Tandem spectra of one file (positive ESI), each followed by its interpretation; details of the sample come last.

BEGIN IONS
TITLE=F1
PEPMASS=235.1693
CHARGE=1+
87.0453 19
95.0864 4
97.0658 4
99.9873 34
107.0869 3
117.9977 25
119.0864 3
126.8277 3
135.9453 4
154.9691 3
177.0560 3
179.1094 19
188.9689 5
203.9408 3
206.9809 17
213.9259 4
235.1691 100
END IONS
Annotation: Best ion formula, uncertain: C15H23O2+. This ion alone may not settle the call. tR 195 s.

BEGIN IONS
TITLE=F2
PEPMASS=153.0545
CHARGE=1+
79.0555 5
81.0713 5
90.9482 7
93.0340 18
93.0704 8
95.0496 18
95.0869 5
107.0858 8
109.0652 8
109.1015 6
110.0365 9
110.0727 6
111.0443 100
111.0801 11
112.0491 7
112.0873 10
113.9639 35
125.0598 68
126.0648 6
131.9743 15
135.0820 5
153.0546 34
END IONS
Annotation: Tentatively Vanillin, COc1cc(C=O)ccc1O or a related isomer (C8H8O3, [M+H]+). (p = 0.54). tR 202 s.
Assigned peaks: 79.0555 C6H7+ (C2H2O3 lost); 93.0340 C6H5O+ (C2H4O2 lost); 95.0496 C6H7O+ (C2H2O2 lost); 109.0652 C7H9O+ (CO2 lost); 111.0443 C6H7O2+ (C2H2O lost); 125.0598 C7H9O2+ (CO lost); 153.0546 precursor
Chance of each structure for C8H8O3 [M+H]+: Vanillin, COc1cc(C=O)ccc1O: 29%; Ortho-Vanillin, COc1cccc(C=O)c1O: 4%; not listed: 67%

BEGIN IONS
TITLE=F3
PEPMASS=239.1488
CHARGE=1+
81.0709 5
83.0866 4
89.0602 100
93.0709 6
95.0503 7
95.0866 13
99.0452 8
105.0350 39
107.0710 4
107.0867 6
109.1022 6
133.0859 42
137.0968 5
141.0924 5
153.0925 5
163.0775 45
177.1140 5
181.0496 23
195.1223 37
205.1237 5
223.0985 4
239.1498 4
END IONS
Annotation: Tentatively pentaethylene glycol, OCCOCCOCCOCCOCCO or a related isomer (C10H22O6, [M+H]+). A better scan would help confirm this. (p = 0.54). tR 228 s.
Assigned peaks: 81.0709 C6H9+ (C4H14O6 lost); 83.0866 C6H11+ (C4H12O6 lost); 89.0602 C4H9O2+ (C6H14O4 lost); 93.0709 C7H9+ (C3H14O6 lost); 95.0503 C6H7O+ (C4H16O5 lost); 95.0866 C7H11+ (C3H12O6 lost); 99.0452 C5H7O2+ (C5H16O4 lost); 107.0710 C4H11O3+ (C6H12O3 lost); 107.0867 C8H11+ (C2H12O6 lost); 109.1022 C8H13+ (C2H10O6 lost); 133.0859 C6H13O3+ (C4H10O3 lost); 137.0968 C9H13O+ (CH10O5 lost); 141.0924 C8H13O2+ (C2H10O4 lost); 153.0925 C9H13O2+ (CH10O4 lost); 239.1498 precursor
Chance of each structure for C10H22O6 [M+H]+: pentaethylene glycol, OCCOCCOCCOCCOCCO: 35%; not listed: 65%

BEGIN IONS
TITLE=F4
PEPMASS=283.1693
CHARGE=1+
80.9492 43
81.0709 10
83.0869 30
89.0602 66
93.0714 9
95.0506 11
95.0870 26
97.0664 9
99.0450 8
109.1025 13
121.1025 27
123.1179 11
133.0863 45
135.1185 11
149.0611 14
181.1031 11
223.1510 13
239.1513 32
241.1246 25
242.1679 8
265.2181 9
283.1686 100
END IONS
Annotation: Best ion formula, uncertain: C19H23O2+. A better scan would help confirm this. tR 304 s.

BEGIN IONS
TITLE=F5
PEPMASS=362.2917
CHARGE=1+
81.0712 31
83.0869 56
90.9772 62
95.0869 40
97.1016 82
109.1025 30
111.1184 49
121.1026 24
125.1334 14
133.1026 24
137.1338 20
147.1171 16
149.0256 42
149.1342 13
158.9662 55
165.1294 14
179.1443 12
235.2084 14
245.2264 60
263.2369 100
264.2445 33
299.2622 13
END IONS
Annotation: Fragments with one fitting formula: 147.1171 C11H15+, 125.1334 C9H17+, 97.1016 C7H13+. tR 309 s.

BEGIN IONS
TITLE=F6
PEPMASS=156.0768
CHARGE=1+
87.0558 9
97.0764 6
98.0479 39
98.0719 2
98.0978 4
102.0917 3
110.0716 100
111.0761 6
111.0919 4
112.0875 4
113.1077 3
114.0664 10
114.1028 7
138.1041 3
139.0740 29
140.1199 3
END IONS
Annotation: [M+H]+ of C6H9N3O2, probably histidine, NC(Cc1c[nH]cn1)C(=O)O. (p = 0.75). tR 357 s.
Assigned peaks: 87.0558 C3H7N2O+ (C3H3NO lost); 97.0764 C5H9N2+ (CHNO2 lost); 110.0716 C5H8N3+ histidine immonium; 112.0875 C5H10N3+ (CO2 lost); 114.0664 C4H8N3O+ (C2H2O lost); 139.0740 C6H9N3O+•
Chance of each structure for C6H9N3O2 [M+H]+: histidine, NC(Cc1c[nH]cn1)C(=O)O: 75%; not listed: 25%

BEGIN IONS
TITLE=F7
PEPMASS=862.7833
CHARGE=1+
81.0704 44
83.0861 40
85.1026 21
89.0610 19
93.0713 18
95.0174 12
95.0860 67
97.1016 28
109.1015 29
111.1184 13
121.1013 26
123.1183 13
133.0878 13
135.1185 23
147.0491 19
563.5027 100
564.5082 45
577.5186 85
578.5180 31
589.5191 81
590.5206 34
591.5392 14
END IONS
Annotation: The ion is C54H104NO6+. tR 402 s.

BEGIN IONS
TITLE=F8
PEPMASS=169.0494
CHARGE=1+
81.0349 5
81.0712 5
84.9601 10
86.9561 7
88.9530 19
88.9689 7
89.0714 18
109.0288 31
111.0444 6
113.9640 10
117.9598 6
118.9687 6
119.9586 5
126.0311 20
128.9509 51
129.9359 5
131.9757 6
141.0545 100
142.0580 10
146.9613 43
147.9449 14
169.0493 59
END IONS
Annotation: C8H9O4+; most likely C8H8O4 as [M+H]+. No structure assigned. tR 470 s.

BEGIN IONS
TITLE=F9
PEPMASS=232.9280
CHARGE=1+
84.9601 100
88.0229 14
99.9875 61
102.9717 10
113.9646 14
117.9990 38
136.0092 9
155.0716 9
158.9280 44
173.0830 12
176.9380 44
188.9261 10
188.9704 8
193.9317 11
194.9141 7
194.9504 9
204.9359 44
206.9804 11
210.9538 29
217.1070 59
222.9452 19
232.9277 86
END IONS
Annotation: Reads as inorganic or metal-containing ion. (p = 0.80). tR 498 s.

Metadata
Listed for the study as a whole: Homo sapiens, environmental samples
Acquired on: Orbitrap (Q-Exactive)
Preparation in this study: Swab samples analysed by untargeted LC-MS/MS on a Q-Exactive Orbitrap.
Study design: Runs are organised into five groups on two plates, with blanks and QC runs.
Material: swab
MassIVE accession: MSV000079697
